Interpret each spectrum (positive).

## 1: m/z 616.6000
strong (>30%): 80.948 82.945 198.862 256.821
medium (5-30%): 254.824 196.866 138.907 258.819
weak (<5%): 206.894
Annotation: Likely inorganic or metal-containing ion. Eluted at 19 s.

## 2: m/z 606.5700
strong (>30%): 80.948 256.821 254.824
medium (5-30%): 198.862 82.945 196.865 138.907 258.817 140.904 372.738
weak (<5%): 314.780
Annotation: Likely inorganic or metal-containing ion. Eluted at 19 s.

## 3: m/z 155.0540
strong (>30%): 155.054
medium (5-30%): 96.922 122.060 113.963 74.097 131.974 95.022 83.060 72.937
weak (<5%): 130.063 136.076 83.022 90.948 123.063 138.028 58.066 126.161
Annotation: Likely inorganic or metal-containing ion. This scan alone may not settle the call. Eluted at 20 s.

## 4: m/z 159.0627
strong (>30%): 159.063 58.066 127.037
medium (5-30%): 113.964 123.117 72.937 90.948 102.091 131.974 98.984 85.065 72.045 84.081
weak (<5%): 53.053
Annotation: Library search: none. No formula scored well. Mass differences fit CH4O to 127.037. Eluted at 21 s.

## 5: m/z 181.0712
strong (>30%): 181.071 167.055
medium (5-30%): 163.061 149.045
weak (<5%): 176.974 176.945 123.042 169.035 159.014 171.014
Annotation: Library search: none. No formula scored well. Mass differences fit H2O to 163.061, CH4O to 149.045. Eluted at 25 s.

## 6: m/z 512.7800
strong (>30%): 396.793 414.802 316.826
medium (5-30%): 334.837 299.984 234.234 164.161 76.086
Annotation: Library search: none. No formula scored well. Mass differences fit H3PO4 to 414.802. Eluted at 25 s.

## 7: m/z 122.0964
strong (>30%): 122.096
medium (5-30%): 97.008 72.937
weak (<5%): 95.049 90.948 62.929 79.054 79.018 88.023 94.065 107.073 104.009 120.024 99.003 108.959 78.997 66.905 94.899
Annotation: Best ion formula, uncertain: C8H12N+. This spectrum alone may not be enough to confirm it. Eluted at 26 s.

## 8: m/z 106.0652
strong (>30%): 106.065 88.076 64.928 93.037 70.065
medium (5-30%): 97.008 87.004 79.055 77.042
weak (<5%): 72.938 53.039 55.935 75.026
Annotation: Best ion formula, uncertain: C7H8N+. This spectrum alone may not be enough to confirm it. Some main peaks are unassigned, so the spectrum may be mixed. Eluted at 26 s.

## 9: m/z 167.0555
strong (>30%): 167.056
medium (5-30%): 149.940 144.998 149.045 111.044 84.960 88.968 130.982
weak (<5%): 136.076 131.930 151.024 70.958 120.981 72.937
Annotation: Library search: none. No formula scored well. Mass differences fit H2O to 149.045. Eluted at 26 s.

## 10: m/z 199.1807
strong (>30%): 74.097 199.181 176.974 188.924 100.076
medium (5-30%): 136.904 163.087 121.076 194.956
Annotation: Ion C11H23N2O+, likely [M+H]+ of C11H22N2O; structure open. Class: Organic carbonic acids and derivatives. This scan alone may not settle the call. Eluted at 27 s.
Chance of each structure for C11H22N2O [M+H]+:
3-cyclohexyl-1,1-diethylurea, CCN(CC)C(=O)NC1CCCCC1 19%
other 81%
Peaks:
m/z 199.181 C11H23N2O+ (precursor)
m/z 100.076 C5H10NO+
m/z 74.097 C4H12N+

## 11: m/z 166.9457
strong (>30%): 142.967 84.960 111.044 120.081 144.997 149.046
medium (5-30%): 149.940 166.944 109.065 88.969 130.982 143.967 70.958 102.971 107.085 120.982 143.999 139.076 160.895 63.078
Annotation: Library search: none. No formula scored well. Eluted at 28 s.

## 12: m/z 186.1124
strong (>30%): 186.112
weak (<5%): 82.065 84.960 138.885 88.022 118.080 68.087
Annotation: Ion C9H16NO3+, likely [M+H]+ of C9H15NO3; structure open. Eluted at 30 s.

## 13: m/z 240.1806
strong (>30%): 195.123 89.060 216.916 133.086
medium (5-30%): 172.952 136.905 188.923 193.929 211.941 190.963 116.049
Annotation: Best ion formula, uncertain: C10H26NO5+. This spectrum alone may not be enough to confirm it. Eluted at 30 s.
Chance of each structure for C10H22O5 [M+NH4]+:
3,6,9,12-Tetraoxatetradecan-1-ol, CCOCCOCCOCCOCCO 36%
other 64%
Peaks:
m/z 195.123 C8H19O5+
m/z 89.060 C4H9O2+

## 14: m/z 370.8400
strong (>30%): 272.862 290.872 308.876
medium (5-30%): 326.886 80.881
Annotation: Likely inorganic or metal-containing ion. Eluted at 30 s.

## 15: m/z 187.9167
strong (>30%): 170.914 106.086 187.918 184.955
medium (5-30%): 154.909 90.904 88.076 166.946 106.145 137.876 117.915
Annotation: Likely inorganic or metal-containing ion. Eluted at 32 s.

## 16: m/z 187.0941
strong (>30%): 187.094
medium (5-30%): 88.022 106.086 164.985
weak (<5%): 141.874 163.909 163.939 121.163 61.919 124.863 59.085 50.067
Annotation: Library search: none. No formula scored well. Eluted at 32 s.

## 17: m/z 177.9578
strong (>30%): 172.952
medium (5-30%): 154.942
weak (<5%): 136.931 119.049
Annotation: Likely inorganic or metal-containing ion. Eluted at 35 s.

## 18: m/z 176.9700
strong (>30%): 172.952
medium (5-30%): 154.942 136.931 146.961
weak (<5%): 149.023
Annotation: Likely inorganic or metal-containing ion. Eluted at 41 s.

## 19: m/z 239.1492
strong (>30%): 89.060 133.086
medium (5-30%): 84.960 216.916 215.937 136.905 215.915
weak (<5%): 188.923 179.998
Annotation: Likely pentaethylene glycol, OCCOCCOCCOCCOCCO (C10H22O6, [M+H]+). Eluted at 44 s.
Chance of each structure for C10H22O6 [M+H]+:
pentaethylene glycol, OCCOCCOCCOCCOCCO 71%
other 29%
Peaks:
m/z 133.086 C6H13O3+ from *CCOCCOCCO
m/z 89.060 C4H9O2+ from *CCOCCO

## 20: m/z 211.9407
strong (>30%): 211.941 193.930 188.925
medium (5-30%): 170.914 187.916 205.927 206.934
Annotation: Likely inorganic or metal-containing ion. Eluted at 47 s.

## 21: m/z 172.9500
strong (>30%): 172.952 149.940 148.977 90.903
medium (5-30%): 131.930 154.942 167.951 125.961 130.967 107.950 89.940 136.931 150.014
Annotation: Likely inorganic or metal-containing ion. Eluted at 60 s.

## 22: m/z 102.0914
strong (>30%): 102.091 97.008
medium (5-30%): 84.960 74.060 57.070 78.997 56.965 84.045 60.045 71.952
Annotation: Composition C5H12NO+; not identified further. Eluted at 61 s.

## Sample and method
Instrument: Q Exactive
Sample metadata: run type: standard; method: C18 reverse phase, positive ESI, Q Exactive
Data set: ONR Primary Bile acids
Keywords: GNPS, Metabolomics, Bile acids
